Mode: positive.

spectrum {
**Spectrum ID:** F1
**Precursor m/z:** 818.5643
mz:86.096 ab:21 [C5H12N+]
mz:125.000 ab:17
mz:184.074 ab:100
mz:185.077 ab:8
}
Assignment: The ion is C47H81NO8P+. Likely class: Glycerophospholipids. A better scan would help confirm this. Elutes at 317 s.

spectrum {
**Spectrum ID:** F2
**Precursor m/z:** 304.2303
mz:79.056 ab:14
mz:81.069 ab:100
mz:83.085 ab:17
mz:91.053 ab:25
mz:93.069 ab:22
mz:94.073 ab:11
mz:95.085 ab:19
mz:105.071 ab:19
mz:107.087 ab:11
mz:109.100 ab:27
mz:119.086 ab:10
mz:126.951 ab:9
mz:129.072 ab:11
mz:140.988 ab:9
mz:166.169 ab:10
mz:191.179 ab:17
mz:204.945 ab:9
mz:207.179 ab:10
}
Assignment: By mass alone: 107.087 C8H11+, 83.085 C6H11+, 79.056 C6H7+. Formula candidates: C19H30NO2+ 0.25; C16H34NO2S+ 0.21. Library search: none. Elutes at 161 s.

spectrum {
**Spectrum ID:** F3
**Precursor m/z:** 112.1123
mz:84.080 ab:90 [C5H10N+ loss of C2H4]
mz:86.991 ab:11
mz:87.991 ab:20
mz:95.088 ab:14
mz:106.999 ab:16
mz:112.112 ab:100 [precursor]
}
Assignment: Likely formula C7H13N ([M+H]+, ion C7H14N+). Elutes at 29 s.

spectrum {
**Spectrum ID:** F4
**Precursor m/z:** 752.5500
mz:79.053 ab:32 [C6H7+]
mz:81.069 ab:14 [C6H9+]
mz:86.096 ab:25 [C5H12N+]
mz:91.052 ab:25
mz:93.069 ab:18 [C7H9+]
mz:95.086 ab:19 [C7H11+]
mz:107.087 ab:14 [C8H11+]
mz:117.069 ab:15 [C9H9+]
mz:119.085 ab:13 [C9H11+]
mz:121.101 ab:12 [C9H13+]
mz:122.105 ab:9
mz:124.999 ab:20
mz:184.073 ab:100
mz:266.284 ab:16 [C18H36N+]
mz:279.267 ab:12 [C19H35O+]
mz:385.272 ab:9
mz:387.289 ab:15 [C25H39O3+]
mz:389.301 ab:15 [C25H41O3+]
}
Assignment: Tentative composition C43H79NO7P+. A better scan would help confirm this. Elutes at 463 s.

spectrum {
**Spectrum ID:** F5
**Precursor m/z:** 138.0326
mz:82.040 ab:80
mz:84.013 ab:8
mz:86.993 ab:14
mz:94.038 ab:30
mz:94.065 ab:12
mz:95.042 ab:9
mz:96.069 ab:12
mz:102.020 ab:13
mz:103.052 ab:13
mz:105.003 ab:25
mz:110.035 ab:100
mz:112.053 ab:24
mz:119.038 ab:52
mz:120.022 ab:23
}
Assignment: Mass differences fit H2O to 120.022. Formula: undetermined. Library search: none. Elutes at 26 s.

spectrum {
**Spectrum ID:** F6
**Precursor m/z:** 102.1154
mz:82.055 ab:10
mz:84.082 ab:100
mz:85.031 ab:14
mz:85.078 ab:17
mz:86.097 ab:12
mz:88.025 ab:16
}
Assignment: By mass alone: 86.097 C5H12N+. Formula: undetermined. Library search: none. Elutes at 133 s.

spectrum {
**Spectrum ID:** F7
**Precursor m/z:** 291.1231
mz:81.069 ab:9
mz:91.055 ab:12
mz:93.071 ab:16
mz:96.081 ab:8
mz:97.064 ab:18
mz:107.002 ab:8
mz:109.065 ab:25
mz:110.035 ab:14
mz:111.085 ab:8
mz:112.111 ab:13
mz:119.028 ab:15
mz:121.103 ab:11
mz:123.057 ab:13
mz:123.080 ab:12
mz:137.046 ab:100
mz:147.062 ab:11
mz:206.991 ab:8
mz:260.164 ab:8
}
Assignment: By mass alone: 121.103 C9H13+, 112.111 C7H14N+, 93.071 C7H9+. Formula: undetermined. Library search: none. Elutes at 142 s.

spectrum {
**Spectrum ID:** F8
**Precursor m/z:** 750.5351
mz:79.054 ab:25 [C6H7+]
mz:81.069 ab:24 [C6H9+]
mz:86.096 ab:33 [C5H12N+]
mz:91.055 ab:20 [C7H7+]
mz:93.069 ab:18 [C7H9+]
mz:95.085 ab:15 [C7H11+]
mz:105.045 ab:10
mz:105.068 ab:20 [C8H9+]
mz:119.085 ab:13 [C9H11+]
mz:125.000 ab:28
mz:131.084 ab:19 [C10H11+]
mz:184.074 ab:100
mz:185.076 ab:10
mz:361.269 ab:10
mz:364.262 ab:13
mz:385.272 ab:15
mz:387.289 ab:19 [C25H39O3+]
mz:389.302 ab:10 [C25H41O3+]
}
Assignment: Tentative composition C43H77NO7P+. Elutes at 476 s.

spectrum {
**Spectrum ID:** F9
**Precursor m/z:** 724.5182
mz:79.053 ab:20 [C6H7+]
mz:81.068 ab:30 [C6H9+]
mz:84.080 ab:7 [C5H10N+]
mz:86.096 ab:33 [C5H12N+]
mz:91.054 ab:17 [C7H7+]
mz:93.070 ab:24 [C7H9+]
mz:95.084 ab:9 [C7H11+]
mz:98.984 ab:8 [H4O4P+]
mz:105.071 ab:13 [C8H9+]
mz:107.082 ab:9
mz:121.102 ab:9 [C9H13+]
mz:124.999 ab:15
mz:133.098 ab:7
mz:184.073 ab:100
mz:185.077 ab:11
mz:266.285 ab:14 [C18H36N+]
mz:337.273 ab:8 [C21H37O3+]
mz:361.273 ab:19 [C23H37O3+]
}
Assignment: Tentative composition C41H75NO7P+. Elutes at 512 s.

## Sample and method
Organism: Mus musculus
Instrument: maXis
Health: uninfected control
Material: heart tissue
Project: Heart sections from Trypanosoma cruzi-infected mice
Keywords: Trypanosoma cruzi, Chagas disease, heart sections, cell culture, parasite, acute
